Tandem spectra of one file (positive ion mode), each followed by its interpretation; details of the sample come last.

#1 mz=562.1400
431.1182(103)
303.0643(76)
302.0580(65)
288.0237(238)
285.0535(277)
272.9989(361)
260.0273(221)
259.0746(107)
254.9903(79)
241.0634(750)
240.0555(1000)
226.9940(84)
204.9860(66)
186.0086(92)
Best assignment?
Not annotated. tR 1.7 min.

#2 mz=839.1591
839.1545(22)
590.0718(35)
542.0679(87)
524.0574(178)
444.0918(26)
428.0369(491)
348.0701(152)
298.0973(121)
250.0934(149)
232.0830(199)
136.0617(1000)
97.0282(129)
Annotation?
Small ions: 136.0617 C5H6N5+, 97.0282 C5H5O2+. tR 2.0 min.

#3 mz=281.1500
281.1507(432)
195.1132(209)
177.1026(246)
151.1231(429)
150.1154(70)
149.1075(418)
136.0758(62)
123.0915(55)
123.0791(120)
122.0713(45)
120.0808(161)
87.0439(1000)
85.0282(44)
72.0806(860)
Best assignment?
Tentatively Val-Tyr, CC(C)C(N)C(=O)NC(Cc1ccc(O)cc1)C(=O)O or a related isomer (C14H20N2O4, [M+H]+). This scan alone may not settle the call. Estimated probability 0.50. tR 1.9 min.
Structure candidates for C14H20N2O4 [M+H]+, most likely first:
Val-Tyr, CC(C)C(N)C(=O)NC(Cc1ccc(O)cc1)C(=O)O: 0.50
CCCC(N)C(=O)NC(Cc1ccc(O)cc1)C(=O)O: 0.03
none of these: 0.47

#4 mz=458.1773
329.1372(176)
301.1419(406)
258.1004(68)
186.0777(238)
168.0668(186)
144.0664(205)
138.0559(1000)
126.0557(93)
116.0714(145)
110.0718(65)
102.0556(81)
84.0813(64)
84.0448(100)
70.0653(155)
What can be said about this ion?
Fragments: 116.0714 C5H10NO2+, 84.0448 C4H6NO+, 70.0653 C4H8N+. Tentative composition C19H28N3O10+. tR 2.1 min.

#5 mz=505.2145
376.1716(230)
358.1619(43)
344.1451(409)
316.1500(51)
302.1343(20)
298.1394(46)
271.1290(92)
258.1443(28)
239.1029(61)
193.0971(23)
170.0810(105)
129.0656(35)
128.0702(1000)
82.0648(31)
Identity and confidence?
Tentative composition C20H33N4O11+. Estimated probability 0.66. tR 2.1 min.

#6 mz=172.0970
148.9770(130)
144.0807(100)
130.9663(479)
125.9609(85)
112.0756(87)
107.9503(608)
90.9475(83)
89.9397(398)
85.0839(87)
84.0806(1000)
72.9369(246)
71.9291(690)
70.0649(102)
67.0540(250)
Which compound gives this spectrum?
Fragment formulas: 112.0756 C6H10NO+, 84.0806 C5H10N+, 70.0649 C4H8N+, 67.0540 C5H7+. The ion is C8H14NO3+. Much of the strong signal is not assigned to this ion. tR 1.8 min.

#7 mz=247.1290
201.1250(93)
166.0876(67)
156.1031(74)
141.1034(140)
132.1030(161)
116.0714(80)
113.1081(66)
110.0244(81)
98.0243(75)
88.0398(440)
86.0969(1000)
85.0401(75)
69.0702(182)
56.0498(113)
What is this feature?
Assigned ions: 116.0714 C5H10NO2+, 110.0244 C5H4NO2+, 88.0398 C3H6NO2+, 86.0969 C5H12N+, 69.0702 C5H9+, 56.0498 C3H6N+. Tentatively aspartylleucine, CC(C)CC(NC(=O)C(N)CC(=O)O)C(=O)O or a related isomer (C10H18N2O5, [M+H]+). Class: Carboxylic acids and derivatives. Estimated probability 0.64. tR 2.0 min.
Structure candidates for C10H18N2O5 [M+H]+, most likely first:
aspartylleucine, CC(C)CC(NC(=O)C(N)CC(=O)O)C(=O)O: 0.64
Asp-Ile, CCC(C)C(NC(=O)C(N)CC(=O)O)C(=O)O: 0.08
none of these: 0.28

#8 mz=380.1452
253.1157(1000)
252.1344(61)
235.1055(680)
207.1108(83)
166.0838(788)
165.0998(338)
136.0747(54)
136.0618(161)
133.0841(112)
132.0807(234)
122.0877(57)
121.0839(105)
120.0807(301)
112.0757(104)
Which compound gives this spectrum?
Candidate ion formulas, none certain: C17H22N3O7+ 0.45. Small ions: 136.0618 C5H6N5+, 132.0807 C9H10N+, 120.0807 C8H10N+, 112.0757 C6H10NO+. tR 1.8 min.

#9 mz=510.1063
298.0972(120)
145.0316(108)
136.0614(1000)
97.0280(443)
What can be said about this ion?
Peaks explained: 145.0316 C6H9O2S+, 136.0614 C5H6N5+, 97.0280 C5H5O2+. C16H25N5O10PS+; most likely C16H24N5O10PS as [M+H]+. No structure assigned. Estimated probability 0.83. tR 2.1 min.
Structure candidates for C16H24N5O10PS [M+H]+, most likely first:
CSCC1OC(n2cnc3c(=N)n(C4OC(COP(=O)(O)O)C(O)C4O)cnc32)C(O)C1O (in silico): 0.11
none of these: 0.89

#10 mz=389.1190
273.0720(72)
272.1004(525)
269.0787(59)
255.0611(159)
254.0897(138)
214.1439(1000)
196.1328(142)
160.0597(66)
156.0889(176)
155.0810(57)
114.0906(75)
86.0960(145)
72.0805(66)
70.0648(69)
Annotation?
C15H21N2O10+; most likely C15H20N2O10 as [M+H]+. No structure assigned. This scan alone may not settle the call. Estimated probability 0.70. tR 2.0 min.

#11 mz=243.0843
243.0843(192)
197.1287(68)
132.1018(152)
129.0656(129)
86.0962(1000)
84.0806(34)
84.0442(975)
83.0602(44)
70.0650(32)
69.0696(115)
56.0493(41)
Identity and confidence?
Small ions: 84.0442 C4H6NO+, 69.0696 C5H9+. tR 2.0 min.

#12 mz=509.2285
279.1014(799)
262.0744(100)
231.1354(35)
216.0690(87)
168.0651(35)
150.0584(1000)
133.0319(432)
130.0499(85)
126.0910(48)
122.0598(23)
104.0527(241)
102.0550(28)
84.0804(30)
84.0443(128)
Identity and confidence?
Small ions: 130.0499 C5H8NO3+, 84.0443 C4H6NO+. tR 1.7 min.

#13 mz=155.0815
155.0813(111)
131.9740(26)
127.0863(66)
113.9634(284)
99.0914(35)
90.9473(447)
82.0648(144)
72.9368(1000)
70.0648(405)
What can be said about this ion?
Fragment formulas: 127.0863 C6H11N2O+, 82.0648 C5H8N+, 70.0648 C4H8N+. Tentative composition C7H11N2O2+. Much of the strong signal is not assigned to this ion. tR 1.9 min.

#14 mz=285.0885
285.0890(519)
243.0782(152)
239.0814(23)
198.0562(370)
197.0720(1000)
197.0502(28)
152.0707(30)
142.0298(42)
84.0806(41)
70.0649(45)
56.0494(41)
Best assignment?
Tentatively 2-acetamido-4-(2-acetamidoethylsulfanyl)butanoic acid, CC(=O)NCCSCCC(NC(C)=O)C(=O)O (C10H18N2O4S, [M+Na]+). This ion alone may not settle the call. Estimated probability 0.65. tR 2.0 min.

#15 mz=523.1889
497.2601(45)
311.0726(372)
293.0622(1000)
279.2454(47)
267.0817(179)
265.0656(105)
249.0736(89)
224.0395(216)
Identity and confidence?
Candidate ion formulas, none certain: C19H31N4O13+ 0.34. tR 1.7 min.

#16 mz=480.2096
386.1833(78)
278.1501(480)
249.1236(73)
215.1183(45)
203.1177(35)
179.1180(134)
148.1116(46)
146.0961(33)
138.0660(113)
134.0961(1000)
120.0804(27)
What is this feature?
Candidate ion formulas, none certain: C21H30N5O8+ 0.38. Small ions: 138.0660 C6H8N3O+, 134.0961 C9H12N+. tR 1.8 min.

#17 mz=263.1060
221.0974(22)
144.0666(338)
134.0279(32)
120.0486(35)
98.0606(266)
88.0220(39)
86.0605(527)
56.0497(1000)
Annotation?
Fragment formulas: 98.0606 C5H8NO+, 86.0605 C4H8NO+, 56.0497 C3H6N+. Likely 2-acetamido-4-(2-acetamidoethylsulfanyl)butanoic acid, CC(=O)NCCSCCC(NC(C)=O)C(=O)O (C10H18N2O4S, [M+H]+). Class: Carboxylic acids and derivatives. Estimated probability 0.71. tR 2.0 min.
Structure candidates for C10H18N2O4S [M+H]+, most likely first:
2-acetamido-4-(2-acetamidoethylsulfanyl)butanoic acid, CC(=O)NCCSCCC(NC(C)=O)C(=O)O: 0.71
none of these: 0.29

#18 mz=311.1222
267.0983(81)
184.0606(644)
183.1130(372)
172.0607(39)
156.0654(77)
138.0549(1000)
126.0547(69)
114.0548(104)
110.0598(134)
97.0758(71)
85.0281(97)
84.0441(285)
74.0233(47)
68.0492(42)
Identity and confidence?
C12H20N2NaO6+; most likely C12H20N2O6 as [M+Na]+. No structure assigned. Class: Carboxylic acids and derivatives. This scan alone may not settle the call. Estimated probability 0.88. tR 1.8 min.
Structure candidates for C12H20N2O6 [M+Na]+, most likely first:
6-acetamido-2-(3-carboxypropanoylamino)hexanoic acid, CC(=O)NCCCCC(NC(=O)CCC(=O)O)C(=O)O (in silico): 0.15
none of these: 0.85

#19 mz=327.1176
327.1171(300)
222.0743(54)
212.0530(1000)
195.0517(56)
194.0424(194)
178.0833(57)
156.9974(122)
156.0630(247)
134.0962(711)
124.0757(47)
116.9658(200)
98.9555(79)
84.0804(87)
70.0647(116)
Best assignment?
Fragment formulas: 212.0530 C7H11NNaO5+, 194.0424 C7H9NNaO4+, 156.0630 C5H11NNaO3+, 134.0962 C9H12N+. Tentative composition C12H20N2NaO7+. Estimated probability 0.75. tR 1.8 min.

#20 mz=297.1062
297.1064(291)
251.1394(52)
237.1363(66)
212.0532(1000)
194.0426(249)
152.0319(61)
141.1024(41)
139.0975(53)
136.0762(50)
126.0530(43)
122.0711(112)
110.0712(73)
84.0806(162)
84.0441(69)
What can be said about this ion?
Peaks explained: 212.0532 C7H11NNaO5+, 194.0426 C7H9NNaO4+, 84.0806 C5H10N+, 84.0441 C4H6NO+. C11H18N2NaO6+; most likely C11H18N2O6 as [M+Na]+. No structure assigned. Estimated probability 0.90. tR 2.0 min.
Structure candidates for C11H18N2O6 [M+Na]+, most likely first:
CCC(NC(=O)C(CCC(=O)O)NC(C)=O)C(=O)O (in silico): 0.09
CCC(NC(=O)CCC(NC(C)=O)C(=O)O)C(=O)O (in silico): 0.03
none of these: 0.88

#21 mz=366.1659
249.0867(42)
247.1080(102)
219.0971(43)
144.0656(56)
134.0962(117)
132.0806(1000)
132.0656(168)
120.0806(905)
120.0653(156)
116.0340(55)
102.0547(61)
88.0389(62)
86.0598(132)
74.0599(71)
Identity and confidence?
Candidate ion formulas, none certain: C17H24N3O6+ 0.72. The first would be C17H23N3O6 as [M+H]+. If C17H24N3O6+: fragments: 132.0806 C9H10N+, 120.0806 C8H10N+. tR 1.8 min.

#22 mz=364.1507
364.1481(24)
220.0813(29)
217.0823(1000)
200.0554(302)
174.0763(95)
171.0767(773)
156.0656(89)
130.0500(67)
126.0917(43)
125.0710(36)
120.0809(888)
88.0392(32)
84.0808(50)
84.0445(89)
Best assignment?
C17H22N3O6+; most likely C17H21N3O6 as [M+H]+. No structure assigned. Class: Carboxylic acids and derivatives. Estimated probability 0.71. tR 1.9 min.
Structure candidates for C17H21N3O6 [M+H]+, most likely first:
COC(=O)C=CC(=O)NCC(NC(=O)C(N)Cc1ccccc1)C(=O)O: 0.12
NC(Cc1ccccc1)C(=O)NC(CN1C(=O)CCC1C(=O)O)C(=O)O (in silico): 0.03
C=C(NC(=O)C(N)Cc1ccccc1)C(=O)NC(CCC(=O)O)C(=O)O (in silico): 0.03
none of these: 0.82

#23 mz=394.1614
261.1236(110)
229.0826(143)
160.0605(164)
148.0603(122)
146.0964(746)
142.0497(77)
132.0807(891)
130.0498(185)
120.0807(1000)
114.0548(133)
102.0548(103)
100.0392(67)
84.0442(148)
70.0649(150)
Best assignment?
Tentatively Asp-Pro-Tyr, NC(CC(=O)O)C(=O)N1CCCC1C(=O)NC(Cc1ccc(O)cc1)C(=O)O or a related isomer (C18H23N3O7, [M+H]+). This scan alone may not settle the call. Estimated probability 0.52. tR 2.0 min.
Structure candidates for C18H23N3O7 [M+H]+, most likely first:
Asp-Pro-Tyr, NC(CC(=O)O)C(=O)N1CCCC1C(=O)NC(Cc1ccc(O)cc1)C(=O)O: 0.52
none of these: 0.48

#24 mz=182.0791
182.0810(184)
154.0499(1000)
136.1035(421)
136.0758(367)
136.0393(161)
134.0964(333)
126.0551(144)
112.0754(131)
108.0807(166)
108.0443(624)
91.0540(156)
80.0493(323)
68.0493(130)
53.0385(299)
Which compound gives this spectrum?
Main product ions: 154.0499 C7H8NO3+, 136.0758 C8H10NO+, 108.0443 C6H6NO+, 80.0493 C5H6N+. C9H12NO3+; most likely C9H11NO3 as [M+H]+. No structure assigned. Estimated probability 0.89. tR 1.9 min.

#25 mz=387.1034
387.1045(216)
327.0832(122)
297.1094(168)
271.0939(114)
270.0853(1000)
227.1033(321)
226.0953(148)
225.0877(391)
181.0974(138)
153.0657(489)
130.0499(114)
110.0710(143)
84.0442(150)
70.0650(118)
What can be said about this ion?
Small ions: 153.0657 C7H9N2O2+, 130.0499 C5H8NO3+, 110.0710 C5H8N3+, 84.0442 C4H6NO+, 70.0650 C4H8N+. tR 1.8 min.

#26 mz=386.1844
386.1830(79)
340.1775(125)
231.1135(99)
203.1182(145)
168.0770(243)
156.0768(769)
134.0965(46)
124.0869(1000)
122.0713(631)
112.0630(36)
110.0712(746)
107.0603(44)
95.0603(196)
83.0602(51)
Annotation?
Fragment formulas: 168.0770 C7H10N3O2+, 156.0768 C6H10N3O2+, 124.0869 C6H10N3+, 122.0713 C6H8N3+, 110.0712 C5H8N3+, 95.0603 C5H7N2+. Tentative composition C19H24N5O4+. Estimated probability 0.83. tR 1.8 min.

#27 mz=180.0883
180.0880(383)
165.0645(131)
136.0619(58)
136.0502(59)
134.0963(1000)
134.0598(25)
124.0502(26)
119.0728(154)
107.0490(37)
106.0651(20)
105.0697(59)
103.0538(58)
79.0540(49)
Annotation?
Small ions: 136.0619 C5H6N5+, 134.0963 C9H12N+, 105.0697 C8H9+, 103.0538 C8H7+. tR 1.9 min.

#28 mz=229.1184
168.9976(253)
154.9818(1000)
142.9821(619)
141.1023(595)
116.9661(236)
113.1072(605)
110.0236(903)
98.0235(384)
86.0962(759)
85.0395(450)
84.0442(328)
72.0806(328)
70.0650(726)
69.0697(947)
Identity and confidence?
Peaks explained: 141.1023 C7H13N2O+, 113.1072 C6H13N2+, 110.0236 C5H4NO2+, 86.0962 C5H12N+, 70.0650 C4H8N+, 69.0697 C5H9+. C10H17N2O4+; most likely C10H16N2O4 as [M+H]+. No structure assigned. Estimated probability 0.85. tR 2.0 min.

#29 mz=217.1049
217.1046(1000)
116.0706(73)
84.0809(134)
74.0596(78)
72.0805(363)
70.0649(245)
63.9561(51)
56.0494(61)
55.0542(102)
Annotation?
Small ions: 84.0809 C5H10N+, 74.0596 C3H8NO+, 72.0805 C4H10N+, 70.0649 C4H8N+, 55.0542 C4H7+. tR 2.0 min.

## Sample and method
Species: Amycolatopsis japonicum
MS platform: Orbitrap ID-X
Preparation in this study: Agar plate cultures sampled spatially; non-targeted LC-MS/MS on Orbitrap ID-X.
Setting: agar plate
Project: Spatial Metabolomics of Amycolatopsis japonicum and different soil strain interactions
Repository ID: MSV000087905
